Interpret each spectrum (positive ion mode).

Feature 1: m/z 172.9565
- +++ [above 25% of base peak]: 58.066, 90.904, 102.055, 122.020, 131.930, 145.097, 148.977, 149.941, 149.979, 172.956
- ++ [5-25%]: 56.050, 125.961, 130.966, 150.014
Likely inorganic or metal-containing ion. Confidence 0.80. RT = 947 s

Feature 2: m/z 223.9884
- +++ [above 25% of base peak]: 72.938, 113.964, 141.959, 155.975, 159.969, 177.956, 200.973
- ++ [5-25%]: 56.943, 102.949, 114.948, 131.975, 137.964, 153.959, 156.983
Likely inorganic or metal-containing ion. Confidence 0.80. RT = 947 s

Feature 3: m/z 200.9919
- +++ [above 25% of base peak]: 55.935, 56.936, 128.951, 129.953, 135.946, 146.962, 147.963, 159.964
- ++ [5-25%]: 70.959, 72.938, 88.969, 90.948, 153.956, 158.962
Likely inorganic or metal-containing ion. Confidence 0.80. RT = 947 s

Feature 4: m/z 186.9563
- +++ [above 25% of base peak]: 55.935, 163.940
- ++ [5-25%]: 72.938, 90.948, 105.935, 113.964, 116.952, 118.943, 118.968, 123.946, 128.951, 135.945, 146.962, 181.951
Likely inorganic or metal-containing ion. Confidence 0.80. RT = 948 s

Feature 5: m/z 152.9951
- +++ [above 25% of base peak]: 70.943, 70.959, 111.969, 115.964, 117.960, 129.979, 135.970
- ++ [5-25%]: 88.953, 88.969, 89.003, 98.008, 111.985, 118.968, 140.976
Likely inorganic or metal-containing ion. Confidence 0.80. RT = 948 s

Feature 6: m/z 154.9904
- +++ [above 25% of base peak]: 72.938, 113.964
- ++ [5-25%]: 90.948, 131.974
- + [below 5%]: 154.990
Likely inorganic or metal-containing ion. Confidence 0.80. RT = 949 s

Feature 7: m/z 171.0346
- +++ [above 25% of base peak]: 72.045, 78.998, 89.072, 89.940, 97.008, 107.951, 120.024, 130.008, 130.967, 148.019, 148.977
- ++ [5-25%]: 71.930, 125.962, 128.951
Unknown. RT = 949 s

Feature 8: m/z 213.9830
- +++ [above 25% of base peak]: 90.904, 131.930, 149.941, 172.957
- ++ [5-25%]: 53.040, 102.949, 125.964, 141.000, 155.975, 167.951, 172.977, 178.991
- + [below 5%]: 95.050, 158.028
Likely inorganic or metal-containing ion. Confidence 0.80. RT = 949 s

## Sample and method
Species: Mus musculus domesticus
Mass spectrometer: Q Exactive
Study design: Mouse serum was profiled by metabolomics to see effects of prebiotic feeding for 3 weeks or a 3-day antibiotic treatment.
Material: serum
Dataset: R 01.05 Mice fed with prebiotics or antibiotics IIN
